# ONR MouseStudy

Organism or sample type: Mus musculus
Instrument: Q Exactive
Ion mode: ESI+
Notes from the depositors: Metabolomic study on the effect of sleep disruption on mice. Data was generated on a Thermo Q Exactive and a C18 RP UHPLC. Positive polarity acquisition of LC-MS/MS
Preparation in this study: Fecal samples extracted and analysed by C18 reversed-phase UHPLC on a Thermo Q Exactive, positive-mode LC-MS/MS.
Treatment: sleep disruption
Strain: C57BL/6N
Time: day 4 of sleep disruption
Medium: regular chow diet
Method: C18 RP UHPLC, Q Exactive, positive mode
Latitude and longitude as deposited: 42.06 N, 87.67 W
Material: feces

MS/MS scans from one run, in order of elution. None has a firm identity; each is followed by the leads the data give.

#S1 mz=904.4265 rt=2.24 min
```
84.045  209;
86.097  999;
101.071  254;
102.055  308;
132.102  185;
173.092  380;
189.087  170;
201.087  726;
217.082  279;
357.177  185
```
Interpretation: By mass alone: 102.055 C4H8NO2+, 101.071 C4H9N2O+, 86.097 C5H12N+, 84.045 C4H6NO+. Commonly read as 86.097 (leucine or isoleucine immonium), 84.045 (glutamate or glutamine fragment), though other structures fit.

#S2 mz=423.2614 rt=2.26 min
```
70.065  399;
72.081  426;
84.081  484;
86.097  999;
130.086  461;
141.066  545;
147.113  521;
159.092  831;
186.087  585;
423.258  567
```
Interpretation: By mass alone: 86.097 C5H12N+, 84.081 C5H10N+, 72.081 C4H10N+, 70.065 C4H8N+. Commonly read as 86.097 (leucine or isoleucine immonium), 84.081 (lysine or pipecolate immonium), 70.065 (proline immonium), though other structures fit.

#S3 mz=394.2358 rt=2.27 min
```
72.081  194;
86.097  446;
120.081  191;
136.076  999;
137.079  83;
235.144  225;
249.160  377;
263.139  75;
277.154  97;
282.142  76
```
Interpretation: Ion C20H32N3O5+, likely [M+H]+ of C20H31N3O5; structure open.
Peaks:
277.154 C15H21N2O3+
263.139 C14H19N2O3+
249.160 C14H21N2O2+
235.144 C13H19N2O2+
136.076 C8H10NO+
120.081 C8H10N+
86.097 C5H12N+
72.081 C4H10N+
Possible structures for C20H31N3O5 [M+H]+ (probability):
Tyr-Val-Leu, CC(C)CC(NC(=O)C(NC(=O)C(N)Cc1ccc(O)cc1)C(C)C)C(=O)O: 0.07
Val-Tyr-Ile, CCC(C)C(NC(=O)C(Cc1ccc(O)cc1)NC(=O)C(N)C(C)C)C(=O)O: 0.03
other: 0.90

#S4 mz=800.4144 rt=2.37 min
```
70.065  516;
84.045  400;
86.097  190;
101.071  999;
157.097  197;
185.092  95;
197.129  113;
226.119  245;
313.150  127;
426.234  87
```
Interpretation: Ion C34H58N9O13+, likely [M+H]+ of C34H57N9O13; structure open.
Peaks:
226.119 C10H16N3O3+
197.129 C10H17N2O2+
185.092 C8H13N2O3+
157.097 C7H13N2O2+
101.071 C4H9N2O+
86.097 C5H12N+
84.045 C4H6NO+
70.065 C4H8N+

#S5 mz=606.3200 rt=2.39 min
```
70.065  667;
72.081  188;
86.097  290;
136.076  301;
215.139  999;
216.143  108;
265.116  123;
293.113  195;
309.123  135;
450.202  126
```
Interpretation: By mass alone: 86.097 C5H12N+, 72.081 C4H10N+, 70.065 C4H8N+. Commonly read as 86.097 (leucine or isoleucine immonium), 70.065 (proline immonium), though other structures fit.

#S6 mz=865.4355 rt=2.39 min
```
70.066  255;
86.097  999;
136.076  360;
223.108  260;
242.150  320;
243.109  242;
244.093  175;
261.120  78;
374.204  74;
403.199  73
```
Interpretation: By mass alone: 86.097 C5H12N+, 70.066 C4H8N+. Commonly read as 86.097 (leucine or isoleucine immonium), 70.066 (proline immonium), though other structures fit.

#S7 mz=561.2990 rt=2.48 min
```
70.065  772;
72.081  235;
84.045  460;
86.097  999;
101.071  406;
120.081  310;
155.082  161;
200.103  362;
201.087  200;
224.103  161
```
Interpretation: Ion formula probably C27H41N6O7+. This scan alone may not settle the call.
Peaks:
224.103 C10H14N3O3+
200.103 C8H14N3O3+
155.082 C7H11N2O2+
120.081 C8H10N+
101.071 C4H9N2O+
86.097 C5H12N+
84.045 C4H6NO+
72.081 C4H10N+
70.065 C4H8N+

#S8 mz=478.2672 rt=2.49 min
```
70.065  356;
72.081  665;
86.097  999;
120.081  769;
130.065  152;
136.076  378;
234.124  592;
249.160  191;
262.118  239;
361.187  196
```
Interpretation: By mass alone: 130.065 C9H8N+, 120.081 C8H10N+, 86.097 C5H12N+, 72.081 C4H10N+, 70.065 C4H8N+. Commonly read as 130.065 (indole methylene), 120.081 (phenylalanine immonium), 86.097 (leucine or isoleucine immonium), though other structures fit.

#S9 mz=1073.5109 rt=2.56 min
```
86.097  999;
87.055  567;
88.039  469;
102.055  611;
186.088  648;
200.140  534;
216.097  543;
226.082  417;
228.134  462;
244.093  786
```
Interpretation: By mass alone: 102.055 C4H8NO2+, 88.039 C3H6NO2+, 87.055 C3H7N2O+, 86.097 C5H12N+.

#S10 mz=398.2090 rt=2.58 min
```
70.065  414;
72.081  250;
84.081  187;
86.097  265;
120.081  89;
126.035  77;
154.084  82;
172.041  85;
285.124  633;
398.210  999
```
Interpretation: By mass alone: 120.081 C8H10N+, 86.097 C5H12N+, 84.081 C5H10N+, 72.081 C4H10N+, 70.065 C4H8N+. Commonly read as 86.097 (leucine or isoleucine immonium), 84.081 (lysine or pipecolate immonium), 70.065 (proline immonium), though other structures fit.

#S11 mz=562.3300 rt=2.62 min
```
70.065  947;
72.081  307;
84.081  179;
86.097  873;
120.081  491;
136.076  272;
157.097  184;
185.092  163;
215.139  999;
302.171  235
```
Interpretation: By mass alone: 120.081 C8H10N+, 86.097 C5H12N+, 84.081 C5H10N+, 72.081 C4H10N+, 70.065 C4H8N+. Commonly read as 120.081 (phenylalanine immonium), 86.097 (leucine or isoleucine immonium), 84.081 (lysine or pipecolate immonium), though other structures fit.

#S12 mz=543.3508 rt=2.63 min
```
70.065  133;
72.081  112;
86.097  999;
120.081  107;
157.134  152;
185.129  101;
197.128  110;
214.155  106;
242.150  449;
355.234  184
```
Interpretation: Ion C25H47N6O7+, likely [M+H]+ of C25H46N6O7; structure open.
Peaks:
355.234 C17H31N4O4+
242.150 C11H20N3O3+
214.155 C10H20N3O2+
197.128 C10H17N2O2+
185.129 C9H17N2O2+
157.134 C8H17N2O+
120.081 C8H10N+
86.097 C5H12N+
72.081 C4H10N+
70.065 C4H8N+

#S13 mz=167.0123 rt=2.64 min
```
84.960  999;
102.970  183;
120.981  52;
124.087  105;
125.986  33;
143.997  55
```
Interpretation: Reads as calcium adduct ion (CaC5H7N2O2+).

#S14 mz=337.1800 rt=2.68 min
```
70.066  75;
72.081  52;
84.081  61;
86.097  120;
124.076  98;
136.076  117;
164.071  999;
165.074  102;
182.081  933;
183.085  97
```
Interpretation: By mass alone: 86.097 C5H12N+, 84.081 C5H10N+, 72.081 C4H10N+, 70.066 C4H8N+. Tentative formulas, best first: C14H29N2O5S+ (score 0.40, explains 96%).

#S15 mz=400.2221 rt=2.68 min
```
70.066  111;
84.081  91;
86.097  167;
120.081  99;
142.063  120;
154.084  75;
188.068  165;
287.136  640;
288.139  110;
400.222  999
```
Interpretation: Ion formula probably C20H31N3NaO4+. This ion alone may not settle the call.
Peaks:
400.222 C20H31N3NaO4+ (precursor)
287.136 C14H20N2NaO3+
188.068 C9H11NNaO2+
154.084 C6H13NNaO2+
142.063 C8H9NNa+
120.081 C8H10N+
86.097 C5H12N+
84.081 C5H10N+
70.066 C4H8N+

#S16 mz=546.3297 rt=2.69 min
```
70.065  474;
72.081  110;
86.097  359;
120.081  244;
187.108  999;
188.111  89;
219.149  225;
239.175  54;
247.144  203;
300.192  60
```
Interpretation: Ion C28H44N5O6+, likely [M+H]+ of C28H43N5O6; structure open.
Peaks:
300.192 C14H26N3O4+
247.144 C14H19N2O2+
239.175 C13H23N2O2+
219.149 C13H19N2O+
187.108 C8H15N2O3+
120.081 C8H10N+
86.097 C5H12N+
72.081 C4H10N+
70.065 C4H8N+

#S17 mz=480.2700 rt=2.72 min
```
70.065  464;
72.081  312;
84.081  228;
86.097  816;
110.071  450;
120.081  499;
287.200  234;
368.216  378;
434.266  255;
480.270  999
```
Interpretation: Losses from the precursor: CH2O2 to 434.266. By mass alone: 120.081 C8H10N+, 86.097 C5H12N+, 84.081 C5H10N+, 72.081 C4H10N+, 70.065 C4H8N+. Commonly read as 120.081 (phenylalanine immonium), 86.097 (leucine or isoleucine immonium), 84.081 (lysine or pipecolate immonium), though other structures fit. Tentative formulas, best first: C24H38N3O7+ (score 0.31, explains 96%).

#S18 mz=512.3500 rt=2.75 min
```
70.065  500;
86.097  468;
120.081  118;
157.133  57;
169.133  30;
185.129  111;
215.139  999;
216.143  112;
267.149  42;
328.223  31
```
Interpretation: By mass alone: 120.081 C8H10N+, 86.097 C5H12N+, 70.065 C4H8N+. Commonly read as 70.065 (proline immonium), though other structures fit.

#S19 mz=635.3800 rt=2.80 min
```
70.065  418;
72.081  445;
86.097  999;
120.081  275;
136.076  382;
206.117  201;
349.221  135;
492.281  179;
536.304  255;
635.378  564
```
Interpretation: By mass alone: 120.081 C8H10N+, 86.097 C5H12N+, 72.081 C4H10N+, 70.065 C4H8N+. Commonly read as 120.081 (phenylalanine immonium), 86.097 (leucine or isoleucine immonium), 70.065 (proline immonium), though other structures fit.

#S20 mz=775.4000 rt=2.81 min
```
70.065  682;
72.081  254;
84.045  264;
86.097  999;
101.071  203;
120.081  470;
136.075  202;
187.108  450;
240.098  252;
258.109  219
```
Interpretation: Ion C36H55N8O11+, likely [M+H]+ of C36H54N8O11; structure open. Class: Polypeptides.
Peaks:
187.108 C8H15N2O3+
136.075 C8H10NO+
120.081 C8H10N+
101.071 C4H9N2O+
86.097 C5H12N+
84.045 C4H6NO+
72.081 C4H10N+
70.065 C4H8N+
Possible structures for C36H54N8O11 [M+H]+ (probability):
CC(C)CC(NC(=O)C(CCC(=O)O)NC(=O)C(N)CCC(N)=O)C(=O)NC(C)C(=O)NC(Cc1ccccc1)C(=O)N1CCCC1C(=O)NC(C)C(=O)O (in silico): 0.11
other: 0.89

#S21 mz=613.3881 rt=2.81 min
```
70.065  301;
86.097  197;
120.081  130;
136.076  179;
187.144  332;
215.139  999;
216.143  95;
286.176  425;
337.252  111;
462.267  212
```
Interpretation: [M+H]+ of C29H52N6O8; a weak lead is CCC(C)C(NC(=O)C(N)C(C)O)C(=O)NC(CC(C)C)C(=O)NC(C)C(=O)N1CCCC1C(=O)NC(C(=O)O)C(C)C or something close to it.
Peaks:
462.267 C20H38N4O8+•
337.252 C24H33O+
286.176 C13H24N3O4+
215.139 C10H19N2O3+
187.144 C9H19N2O2+
136.076 C8H10NO+
120.081 C8H10N+
86.097 C5H12N+
70.065 C4H8N+

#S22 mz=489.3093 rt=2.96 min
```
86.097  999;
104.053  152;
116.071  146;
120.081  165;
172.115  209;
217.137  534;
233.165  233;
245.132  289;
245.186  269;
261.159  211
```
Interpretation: Ion C26H41N4O5+, likely [M+H]+ of C26H40N4O5; structure open. Class: Polypeptides. This scan alone may not settle the call.
Peaks:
261.159 C15H21N2O2+
245.186 C12H25N2O3+
245.132 C19H17+
233.165 C14H21N2O+
120.081 C8H10N+
116.071 C5H10NO2+
86.097 C5H12N+
Possible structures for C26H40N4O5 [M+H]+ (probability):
CCC(C)C(N)C(=O)NC(Cc1ccccc1)C(=O)NC(C(=O)N1CCCC1C(=O)O)C(C)CC (in silico): 0.07
CCC(C)C(N)C(=O)NC(Cc1ccccc1)C(=O)NC(CC(C)C)C(=O)N1CCCC1C(=O)O (in silico): 0.03
other: 0.90

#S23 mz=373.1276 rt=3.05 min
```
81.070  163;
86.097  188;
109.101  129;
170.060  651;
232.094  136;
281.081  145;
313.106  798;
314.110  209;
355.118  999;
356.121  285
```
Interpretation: Losses from the precursor: H2O to 355.118, C2H4O2 to 313.106. By mass alone: 109.101 C8H13+, 86.097 C5H12N+, 81.070 C6H9+. Commonly read as 86.097 (leucine or isoleucine immonium), though other structures fit. Tentative formulas, best first: C12H25N2O9S+ (score 0.21, explains 82%).

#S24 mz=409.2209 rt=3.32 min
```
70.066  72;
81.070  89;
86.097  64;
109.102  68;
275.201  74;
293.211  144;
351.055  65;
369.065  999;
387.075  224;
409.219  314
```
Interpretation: By mass alone: 109.102 C8H13+, 86.097 C5H12N+, 81.070 C6H9+, 70.066 C4H8N+.

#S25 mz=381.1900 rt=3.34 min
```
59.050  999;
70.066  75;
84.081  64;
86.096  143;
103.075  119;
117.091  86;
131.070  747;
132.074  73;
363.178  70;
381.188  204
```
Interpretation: By mass alone: 86.096 C5H12N+, 84.081 C5H10N+, 70.066 C4H8N+, 59.050 C3H7O+.

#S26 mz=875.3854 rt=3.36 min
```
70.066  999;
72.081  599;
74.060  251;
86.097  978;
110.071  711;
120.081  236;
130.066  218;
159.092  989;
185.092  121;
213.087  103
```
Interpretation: By mass alone: 130.066 C9H8N+, 120.081 C8H10N+, 86.097 C5H12N+, 74.060 C3H8NO+, 72.081 C4H10N+, 70.066 C4H8N+. Commonly read as 130.066 (indole methylene), 120.081 (phenylalanine immonium), 86.097 (leucine or isoleucine immonium), though other structures fit.

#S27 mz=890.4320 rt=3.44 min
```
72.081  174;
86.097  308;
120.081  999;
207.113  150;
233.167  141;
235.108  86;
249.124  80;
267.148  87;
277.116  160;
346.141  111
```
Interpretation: By mass alone: 120.081 C8H10N+, 86.097 C5H12N+, 72.081 C4H10N+. Commonly read as 120.081 (phenylalanine immonium), 86.097 (leucine or isoleucine immonium), though other structures fit.

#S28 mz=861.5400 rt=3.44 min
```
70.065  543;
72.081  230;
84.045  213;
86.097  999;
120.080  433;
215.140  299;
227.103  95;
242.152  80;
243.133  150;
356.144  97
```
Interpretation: By mass alone: 120.080 C8H10N+, 86.097 C5H12N+, 84.045 C4H6NO+, 72.081 C4H10N+, 70.065 C4H8N+. Commonly read as 120.080 (phenylalanine immonium), 86.097 (leucine or isoleucine immonium), 84.045 (glutamate or glutamine fragment), though other structures fit.

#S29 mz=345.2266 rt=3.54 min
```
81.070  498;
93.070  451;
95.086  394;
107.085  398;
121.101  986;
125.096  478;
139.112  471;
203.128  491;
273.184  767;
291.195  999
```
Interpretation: Losses from the precursor: 3 H2O to 291.195. By mass alone: 121.101 C9H13+, 107.085 C8H11+, 95.086 C7H11+, 93.070 C7H9+, 81.070 C6H9+.

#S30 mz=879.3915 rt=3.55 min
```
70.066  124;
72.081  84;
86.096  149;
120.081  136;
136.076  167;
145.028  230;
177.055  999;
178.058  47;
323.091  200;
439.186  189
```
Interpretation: By mass alone: 120.081 C8H10N+, 86.096 C5H12N+, 72.081 C4H10N+, 70.066 C4H8N+.
